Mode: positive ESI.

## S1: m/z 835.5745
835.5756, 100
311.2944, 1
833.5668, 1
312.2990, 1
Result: Tentative composition C42H84NaO14+. This ion alone may not settle the call. Observed at 7.5 min.

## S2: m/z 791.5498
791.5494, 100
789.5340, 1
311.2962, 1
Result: Composition C40H80NaO13+; not identified further. This ion alone may not settle the call. Observed at 7.6 min.

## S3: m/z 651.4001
615.4240, 100 (C35H60NaO7+ (HCl lost))
651.3997, 95 (C35H61ClNaO7+ precursor)
616.4287, 41
617.4350, 7
649.3875, 5
Result: Likely formula C35H61ClO7 ([M+Na]+, ion C35H61ClNaO7+). (p = 0.87). Observed at 7.4 min.
Candidates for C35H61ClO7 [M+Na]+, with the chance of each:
- CCC(CCC(C)C1CCC2C3CC(Cl)C4(O)CC(OC5OC(CO)C(O)C(O)C5O)CCC4(C)C3CCC12C)C(C)C (0.46)
- something else (0.54)
